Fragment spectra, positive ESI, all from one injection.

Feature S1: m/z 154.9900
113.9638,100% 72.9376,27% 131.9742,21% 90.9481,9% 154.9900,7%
Reads as inorganic or metal-containing ion. Confidence 0.80. Retention 231 s.

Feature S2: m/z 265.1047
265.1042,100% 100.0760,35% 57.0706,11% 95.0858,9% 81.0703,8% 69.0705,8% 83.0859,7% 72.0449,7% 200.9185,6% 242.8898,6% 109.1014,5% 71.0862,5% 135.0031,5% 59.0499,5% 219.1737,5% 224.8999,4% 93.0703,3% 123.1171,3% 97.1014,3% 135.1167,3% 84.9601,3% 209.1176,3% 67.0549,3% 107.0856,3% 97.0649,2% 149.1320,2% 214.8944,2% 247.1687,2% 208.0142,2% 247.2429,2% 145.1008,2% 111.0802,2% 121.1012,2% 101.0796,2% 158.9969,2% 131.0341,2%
Best ion formula, uncertain: C12H18NaO5+. This scan alone may not settle the call. Retention 231 s.

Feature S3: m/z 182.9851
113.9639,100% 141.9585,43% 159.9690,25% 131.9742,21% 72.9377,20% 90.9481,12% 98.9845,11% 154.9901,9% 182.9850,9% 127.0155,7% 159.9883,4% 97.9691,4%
Reads as inorganic or metal-containing ion. Confidence 0.80. Retention 232 s.

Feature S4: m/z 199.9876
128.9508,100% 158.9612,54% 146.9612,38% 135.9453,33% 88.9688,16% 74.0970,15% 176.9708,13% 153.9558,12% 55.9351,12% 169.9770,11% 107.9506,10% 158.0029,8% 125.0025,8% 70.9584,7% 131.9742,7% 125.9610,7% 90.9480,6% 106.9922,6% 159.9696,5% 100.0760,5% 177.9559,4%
Reads as inorganic or metal-containing ion. Confidence 0.80. Retention 232 s.

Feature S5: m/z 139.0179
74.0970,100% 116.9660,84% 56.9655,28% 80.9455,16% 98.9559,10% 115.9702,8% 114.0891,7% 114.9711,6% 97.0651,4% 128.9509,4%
Reads as inorganic or metal-containing ion. This scan alone may not settle the call. Confidence 0.78. Retention 233 s.

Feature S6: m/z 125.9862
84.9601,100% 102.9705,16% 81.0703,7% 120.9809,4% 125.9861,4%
Reads as calcium adduct ion (CaC3H4NO2+). Confidence 0.65. Retention 242 s.

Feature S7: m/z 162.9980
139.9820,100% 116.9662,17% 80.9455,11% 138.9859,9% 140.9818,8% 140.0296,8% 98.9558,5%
Reads as inorganic or metal-containing ion. Confidence 0.80. Retention 243 s.

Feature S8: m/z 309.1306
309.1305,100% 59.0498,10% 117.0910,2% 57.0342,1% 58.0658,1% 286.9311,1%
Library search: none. No confident formula. Low-mass fragments fit 59.0498 C3H7O+, 58.0658 C3H8N+, 57.0342 C3H5O+. Retention 245 s.

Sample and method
MS platform: Q Exactive
Method: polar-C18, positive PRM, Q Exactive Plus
Run type: blank
Title: Massive UTEP BB Pos PRM 04192019
